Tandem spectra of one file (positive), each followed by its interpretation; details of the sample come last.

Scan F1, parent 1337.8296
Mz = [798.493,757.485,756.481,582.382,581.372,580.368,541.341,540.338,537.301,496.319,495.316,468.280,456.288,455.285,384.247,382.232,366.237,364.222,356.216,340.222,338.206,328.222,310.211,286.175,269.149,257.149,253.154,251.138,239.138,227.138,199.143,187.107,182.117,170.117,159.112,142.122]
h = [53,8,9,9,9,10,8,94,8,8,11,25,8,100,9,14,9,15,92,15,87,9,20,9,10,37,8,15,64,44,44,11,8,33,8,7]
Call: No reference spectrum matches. Formula: undetermined. Fragments with one fitting formula: 170.117 C9H16NO2+, 159.112 C7H15N2O2+, 142.122 C8H16NO+. tR 8.0 min.

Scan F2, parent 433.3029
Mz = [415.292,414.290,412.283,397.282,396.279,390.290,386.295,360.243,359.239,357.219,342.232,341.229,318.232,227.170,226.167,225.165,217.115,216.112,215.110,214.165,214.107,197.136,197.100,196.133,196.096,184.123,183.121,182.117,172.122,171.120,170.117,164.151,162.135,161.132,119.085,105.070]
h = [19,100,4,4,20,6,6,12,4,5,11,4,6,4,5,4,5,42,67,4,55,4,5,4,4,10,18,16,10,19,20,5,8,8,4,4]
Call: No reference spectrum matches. Formula: undetermined. Fragments with one fitting formula: 170.117 C9H16NO2+, 161.132 C12H17+. tR 7.9 min.

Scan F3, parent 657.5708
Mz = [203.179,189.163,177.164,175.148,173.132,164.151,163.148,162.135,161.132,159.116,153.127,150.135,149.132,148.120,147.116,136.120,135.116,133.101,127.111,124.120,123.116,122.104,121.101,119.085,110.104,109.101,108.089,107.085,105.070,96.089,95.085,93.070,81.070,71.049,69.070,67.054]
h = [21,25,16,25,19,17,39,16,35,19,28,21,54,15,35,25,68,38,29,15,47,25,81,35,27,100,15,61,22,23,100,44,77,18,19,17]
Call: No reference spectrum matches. Candidate ion formulas, none certain: C45H73N2O+ (92% of fragment height); C43H78O2P+ (92% of fragment height). Fragments with one fitting formula: 173.132 C13H17+, 163.148 C12H19+, 161.132 C12H17+, 159.116 C12H15+, 153.127 C10H17O+, 149.132 C11H17+, 147.116 C11H15+, 135.116 C10H15+, 133.101 C10H13+, 127.111 C8H15O+, 119.085 C9H11+, 109.101 C8H13+, 107.085 C8H11+, 105.070 C8H9+, 95.085 C7H11+, 93.070 C7H9+, 81.070 C6H9+, 71.049 C4H7O+, 69.070 C5H9+, 67.054 C5H7+. tR 7.9 min.

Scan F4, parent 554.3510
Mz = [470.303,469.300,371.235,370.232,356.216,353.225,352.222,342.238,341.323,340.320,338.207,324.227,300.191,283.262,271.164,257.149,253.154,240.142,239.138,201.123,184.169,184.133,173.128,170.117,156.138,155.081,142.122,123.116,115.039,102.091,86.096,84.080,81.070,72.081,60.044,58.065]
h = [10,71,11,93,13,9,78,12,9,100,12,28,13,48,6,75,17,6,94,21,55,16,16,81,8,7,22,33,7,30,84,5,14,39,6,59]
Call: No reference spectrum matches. Formula: undetermined. Fragments with one fitting formula: 173.128 C8H17N2O2+, 170.117 C9H16NO2+, 156.138 C9H18NO+, 155.081 C7H11N2O2+, 142.122 C8H16NO+, 115.039 C5H7O3+, 102.091 C5H12NO+, 86.096 C5H12N+, 84.080 C5H10N+, 81.070 C6H9+, 72.081 C4H10N+, 60.044 C2H6NO+, 58.065 C3H8N+. Possible markers: 86.096 (leucine or isoleucine immonium). tR 7.9 min.

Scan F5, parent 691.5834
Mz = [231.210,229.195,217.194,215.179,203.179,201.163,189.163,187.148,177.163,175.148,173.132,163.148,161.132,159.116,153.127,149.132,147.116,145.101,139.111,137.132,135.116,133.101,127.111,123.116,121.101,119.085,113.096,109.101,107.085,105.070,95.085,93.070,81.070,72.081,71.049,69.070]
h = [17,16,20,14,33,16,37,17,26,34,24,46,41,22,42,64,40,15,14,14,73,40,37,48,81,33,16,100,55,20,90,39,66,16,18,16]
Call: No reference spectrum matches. Formula: undetermined. Fragments with one fitting formula: 173.132 C13H17+, 163.148 C12H19+, 161.132 C12H17+, 159.116 C12H15+, 153.127 C10H17O+, 149.132 C11H17+, 147.116 C11H15+, 145.101 C11H13+, 139.111 C9H15O+, 137.132 C10H17+, 135.116 C10H15+, 133.101 C10H13+, 127.111 C8H15O+, 119.085 C9H11+, 113.096 C7H13O+, 109.101 C8H13+, 107.085 C8H11+, 105.070 C8H9+, 95.085 C7H11+, 93.070 C7H9+, 81.070 C6H9+, 72.081 C4H10N+, 71.049 C4H7O+, 69.070 C5H9+. tR 8.0 min.

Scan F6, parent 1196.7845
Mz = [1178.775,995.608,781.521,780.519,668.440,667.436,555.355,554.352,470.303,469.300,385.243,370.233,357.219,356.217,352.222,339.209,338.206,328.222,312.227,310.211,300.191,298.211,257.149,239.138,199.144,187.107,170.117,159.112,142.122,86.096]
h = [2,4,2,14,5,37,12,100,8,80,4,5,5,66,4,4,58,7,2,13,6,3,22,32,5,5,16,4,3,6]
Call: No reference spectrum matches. Formula: undetermined. Fragments with one fitting formula: 170.117 C9H16NO2+, 86.096 C5H12N+. tR 7.8 min.

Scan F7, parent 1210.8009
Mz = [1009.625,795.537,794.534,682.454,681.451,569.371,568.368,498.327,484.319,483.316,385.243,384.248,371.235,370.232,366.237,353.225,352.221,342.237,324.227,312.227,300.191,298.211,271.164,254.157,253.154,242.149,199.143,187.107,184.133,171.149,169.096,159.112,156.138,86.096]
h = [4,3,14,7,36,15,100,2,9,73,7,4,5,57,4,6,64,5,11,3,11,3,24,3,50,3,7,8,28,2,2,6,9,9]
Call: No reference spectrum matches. Formula: undetermined. Fragments with one fitting formula: 159.112 C7H15N2O2+, 156.138 C9H18NO+, 86.096 C5H12N+. tR 8.0 min.

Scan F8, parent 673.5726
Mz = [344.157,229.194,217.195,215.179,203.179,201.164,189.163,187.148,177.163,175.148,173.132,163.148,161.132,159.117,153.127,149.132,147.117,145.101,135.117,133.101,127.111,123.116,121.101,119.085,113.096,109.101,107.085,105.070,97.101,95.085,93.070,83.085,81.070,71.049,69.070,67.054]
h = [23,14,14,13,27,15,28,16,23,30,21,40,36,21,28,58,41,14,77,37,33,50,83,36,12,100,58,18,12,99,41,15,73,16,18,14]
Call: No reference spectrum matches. Formula: undetermined. Fragments with one fitting formula: 173.132 C13H17+, 163.148 C12H19+, 161.132 C12H17+, 159.117 C12H15+, 153.127 C10H17O+, 149.132 C11H17+, 147.117 C11H15+, 145.101 C11H13+, 135.117 C10H15+, 133.101 C10H13+, 127.111 C8H15O+, 119.085 C9H11+, 113.096 C7H13O+, 109.101 C8H13+, 107.085 C8H11+, 105.070 C8H9+, 97.101 C7H13+, 95.085 C7H11+, 93.070 C7H9+, 83.085 C6H11+, 81.070 C6H9+, 71.049 C4H7O+, 69.070 C5H9+, 67.054 C5H7+. tR 7.8 min.

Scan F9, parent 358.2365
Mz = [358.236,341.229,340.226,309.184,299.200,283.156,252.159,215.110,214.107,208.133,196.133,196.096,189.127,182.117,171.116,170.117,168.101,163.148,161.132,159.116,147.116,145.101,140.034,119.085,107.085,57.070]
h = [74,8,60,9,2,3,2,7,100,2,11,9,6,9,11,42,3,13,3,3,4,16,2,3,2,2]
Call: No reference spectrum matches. Formula: undetermined. Precursor loses H2O to 340.226. Fragments with one fitting formula: 171.116 C13H15+, 170.117 C9H16NO2+, 163.148 C12H19+, 145.101 C11H13+. tR 7.9 min.

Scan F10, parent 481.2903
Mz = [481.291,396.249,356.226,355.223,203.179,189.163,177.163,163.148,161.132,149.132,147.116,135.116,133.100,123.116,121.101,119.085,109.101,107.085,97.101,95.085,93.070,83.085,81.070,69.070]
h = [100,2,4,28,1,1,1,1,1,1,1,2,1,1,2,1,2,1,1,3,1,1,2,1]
label = ["precursor","","","C21H32NaO3+","","","","","","C11H17+","","C10H15+","","","","","C8H13+","C8H11+","","C7H11+","","","C6H9+",""]
Call: C28H42NaO5+; most likely C28H42O5 as [M+Na]+. No structure assigned. tR 8.0 min.

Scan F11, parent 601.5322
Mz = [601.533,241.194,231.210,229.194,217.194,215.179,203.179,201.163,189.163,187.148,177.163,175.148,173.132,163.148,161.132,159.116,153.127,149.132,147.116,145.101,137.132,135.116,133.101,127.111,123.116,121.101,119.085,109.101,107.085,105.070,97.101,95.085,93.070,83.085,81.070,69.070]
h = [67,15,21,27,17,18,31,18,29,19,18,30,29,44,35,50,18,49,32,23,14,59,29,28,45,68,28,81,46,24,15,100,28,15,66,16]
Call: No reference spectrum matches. Candidate ion formulas, none certain: C43H69O+ (100% of fragment height). Top candidate: [M+H]+ of C43H68O. Assuming C43H69O+: fragments: 241.194 C18H25+, 231.210 C17H27+, 229.194 C17H25+, 217.194 C16H25+, 215.179 C16H23+, 203.179 C15H23+, 201.163 C15H21+, 189.163 C14H21+, 187.148 C14H19+, 177.163 C13H21+, 175.148 C13H19+, 173.132 C13H17+, 163.148 C12H19+, 161.132 C12H17+, 159.116 C12H15+, 153.127 C10H17O+, 149.132 C11H17+, 147.116 C11H15+, 145.101 C11H13+, 137.132 C10H17+, 135.116 C10H15+, 133.101 C10H13+, 127.111 C8H15O+, 119.085 C9H11+, 109.101 C8H13+, 107.085 C8H11+, 105.070 C8H9+, 97.101 C7H13+, 95.085 C7H11+, 93.070 C7H9+, 83.085 C6H11+, 81.070 C6H9+, 69.070 C5H9+. tR 7.9 min.

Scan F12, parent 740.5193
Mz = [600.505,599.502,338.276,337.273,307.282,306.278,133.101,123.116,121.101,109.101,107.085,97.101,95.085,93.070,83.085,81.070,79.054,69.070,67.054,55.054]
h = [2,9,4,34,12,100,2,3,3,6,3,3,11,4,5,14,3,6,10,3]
label = ["","C39H67O4+","","C21H37O3+","","C20H36NO+","","","","C8H13+","","","C7H11+","","C6H11+","C6H9+","","C5H9+","C5H7+",""]
Call: C41H75NO8P+; most likely C41H74NO8P as [M+H]+. No structure assigned. Class: Glycerophospholipids. tR 7.9 min.
Chance of each structure for C41H74NO8P [M+H]+: LNAPE 18:2/N-18:2, CCCCCC=CCC=CCCCCCCCC(=O)NCCOP(=O)(O)OCC(O)COC(=O)CCCCCCCC=CCC=CCCCCC, p=0.30; something else, p=0.70

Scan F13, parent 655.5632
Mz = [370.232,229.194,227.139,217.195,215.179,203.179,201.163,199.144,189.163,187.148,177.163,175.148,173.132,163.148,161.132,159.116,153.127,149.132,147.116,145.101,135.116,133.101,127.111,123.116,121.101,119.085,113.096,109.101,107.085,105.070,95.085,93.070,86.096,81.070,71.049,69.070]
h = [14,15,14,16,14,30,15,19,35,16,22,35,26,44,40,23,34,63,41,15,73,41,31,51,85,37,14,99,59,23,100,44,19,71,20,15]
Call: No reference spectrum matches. Formula: undetermined. Fragments with one fitting formula: 173.132 C13H17+, 163.148 C12H19+, 161.132 C12H17+, 159.116 C12H15+, 153.127 C10H17O+, 149.132 C11H17+, 147.116 C11H15+, 145.101 C11H13+, 135.116 C10H15+, 133.101 C10H13+, 127.111 C8H15O+, 119.085 C9H11+, 113.096 C7H13O+, 109.101 C8H13+, 107.085 C8H11+, 105.070 C8H9+, 95.085 C7H11+, 93.070 C7H9+, 86.096 C5H12N+, 81.070 C6H9+, 71.049 C4H7O+, 69.070 C5H9+. Possible markers: 86.096 (leucine or isoleucine immonium). tR 7.9 min.

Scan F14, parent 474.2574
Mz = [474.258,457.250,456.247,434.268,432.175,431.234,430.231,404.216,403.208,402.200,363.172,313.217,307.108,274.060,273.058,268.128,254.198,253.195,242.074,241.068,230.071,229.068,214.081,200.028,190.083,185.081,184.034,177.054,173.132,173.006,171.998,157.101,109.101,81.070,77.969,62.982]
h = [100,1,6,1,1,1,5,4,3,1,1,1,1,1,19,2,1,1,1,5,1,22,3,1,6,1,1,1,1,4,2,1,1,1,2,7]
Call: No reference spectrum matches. Formula: undetermined. Precursor loses H2O to 456.247. Fragments with one fitting formula: 173.132 C13H17+. tR 7.9 min.

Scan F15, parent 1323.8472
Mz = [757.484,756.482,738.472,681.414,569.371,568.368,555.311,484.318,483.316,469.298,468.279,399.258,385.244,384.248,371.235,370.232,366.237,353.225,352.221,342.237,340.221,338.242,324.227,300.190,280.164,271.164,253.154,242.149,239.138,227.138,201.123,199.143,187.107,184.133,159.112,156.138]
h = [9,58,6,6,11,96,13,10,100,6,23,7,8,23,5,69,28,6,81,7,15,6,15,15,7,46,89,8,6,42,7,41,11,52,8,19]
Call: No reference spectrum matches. Formula: undetermined. Fragments with one fitting formula: 159.112 C7H15N2O2+, 156.138 C9H18NO+. tR 8.0 min.

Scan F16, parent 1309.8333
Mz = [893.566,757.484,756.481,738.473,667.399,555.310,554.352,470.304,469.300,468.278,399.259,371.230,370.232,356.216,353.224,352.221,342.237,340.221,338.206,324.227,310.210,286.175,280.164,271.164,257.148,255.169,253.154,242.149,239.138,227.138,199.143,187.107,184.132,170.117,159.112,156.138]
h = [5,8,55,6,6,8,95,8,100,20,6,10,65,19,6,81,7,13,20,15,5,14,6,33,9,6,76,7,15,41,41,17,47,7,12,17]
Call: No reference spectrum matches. Formula: undetermined. Fragments with one fitting formula: 170.117 C9H16NO2+, 159.112 C7H15N2O2+, 156.138 C9H18NO+. tR 7.8 min.

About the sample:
Organism or sample type: Alternaria
Instrument: Q Exactive
Preparation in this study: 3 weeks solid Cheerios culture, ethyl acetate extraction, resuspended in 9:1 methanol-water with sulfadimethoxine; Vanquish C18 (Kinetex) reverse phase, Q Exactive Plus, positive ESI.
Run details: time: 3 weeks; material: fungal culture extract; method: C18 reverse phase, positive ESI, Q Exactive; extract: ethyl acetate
Study: Chemical and Genetic Fungal Diversity
Accession: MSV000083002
